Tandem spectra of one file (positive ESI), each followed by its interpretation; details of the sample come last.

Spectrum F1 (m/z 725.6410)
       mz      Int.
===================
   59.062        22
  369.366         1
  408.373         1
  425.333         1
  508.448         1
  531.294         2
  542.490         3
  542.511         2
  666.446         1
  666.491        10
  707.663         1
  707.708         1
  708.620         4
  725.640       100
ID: Composition C43H85N2O6+; not identified further. This ion alone may not settle the call. Elutes at 9.2 min.

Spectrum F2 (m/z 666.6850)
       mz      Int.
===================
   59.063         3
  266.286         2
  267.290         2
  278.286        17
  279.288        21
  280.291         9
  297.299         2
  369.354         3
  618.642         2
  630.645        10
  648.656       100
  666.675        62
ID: Candidate ion formulas, none certain: C42H88N3O2+, score 0.08. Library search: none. Elutes at 9.0 min.

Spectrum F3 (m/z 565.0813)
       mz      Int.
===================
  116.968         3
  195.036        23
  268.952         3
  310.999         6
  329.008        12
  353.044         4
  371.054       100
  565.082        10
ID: Candidate ion formulas, none certain: C27H22N2O8PS+, score 0.09. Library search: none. Elutes at 9.2 min.

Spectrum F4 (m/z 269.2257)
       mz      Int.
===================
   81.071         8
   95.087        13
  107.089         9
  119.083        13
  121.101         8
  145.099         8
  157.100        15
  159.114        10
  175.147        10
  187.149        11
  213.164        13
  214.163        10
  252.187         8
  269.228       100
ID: Best ion formula, uncertain: C20H29+. Elutes at 9.2 min.

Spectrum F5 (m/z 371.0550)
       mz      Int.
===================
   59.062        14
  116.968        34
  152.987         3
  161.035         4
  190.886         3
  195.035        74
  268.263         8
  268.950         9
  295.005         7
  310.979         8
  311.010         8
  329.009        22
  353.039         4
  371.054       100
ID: Likely metal adduct ion. Estimated probability 0.78. Elutes at 9.2 min.

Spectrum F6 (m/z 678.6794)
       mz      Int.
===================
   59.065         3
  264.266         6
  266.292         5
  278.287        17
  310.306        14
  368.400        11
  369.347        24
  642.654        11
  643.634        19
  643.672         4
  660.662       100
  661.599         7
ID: Tentatively the lipid Cer 44:1;O2 (C44H87NO3, [M+H]+). This scan alone may not settle the call. Estimated probability 0.59. Elutes at 9.2 min.
Peaks: 642.654 C44H84NO+ loss of 2 H2O; 660.662 C44H86NO2+ loss of H2O

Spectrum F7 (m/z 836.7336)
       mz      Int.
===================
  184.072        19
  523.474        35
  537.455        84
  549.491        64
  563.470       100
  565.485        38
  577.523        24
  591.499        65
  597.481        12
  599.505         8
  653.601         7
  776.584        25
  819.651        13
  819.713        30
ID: Ion C51H98NO7+, likely [M+NH4]+ of C51H94O7; structure open. Likely class: Glycerolipids. Estimated probability 0.95. Elutes at 9.3 min.
Peaks: 523.474 C33H63O4+; 537.455 C33H61O5+; 549.491 C35H65O4+; 563.470 C35H63O5+; 565.485 C35H65O5+; 577.523 C37H69O4+; 591.499 C37H67O5+; 819.713 C51H95O7+ loss of NH3

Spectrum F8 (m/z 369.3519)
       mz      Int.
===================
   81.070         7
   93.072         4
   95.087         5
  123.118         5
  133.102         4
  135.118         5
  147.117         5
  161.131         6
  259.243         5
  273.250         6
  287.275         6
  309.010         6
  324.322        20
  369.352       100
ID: Composition C27H45+; not identified further. Elutes at 9.2 min.

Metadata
Organism or sample type: Homo sapiens
Study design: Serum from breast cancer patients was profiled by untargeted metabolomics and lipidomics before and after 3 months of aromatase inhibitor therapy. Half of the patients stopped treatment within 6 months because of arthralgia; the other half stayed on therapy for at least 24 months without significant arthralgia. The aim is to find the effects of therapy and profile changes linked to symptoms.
Run details: treatment: aromatase inhibitor therapy; time: 3 months; method: positive mode; material: serum; clinical group: no significant arthralgia, stayed on therapy
Data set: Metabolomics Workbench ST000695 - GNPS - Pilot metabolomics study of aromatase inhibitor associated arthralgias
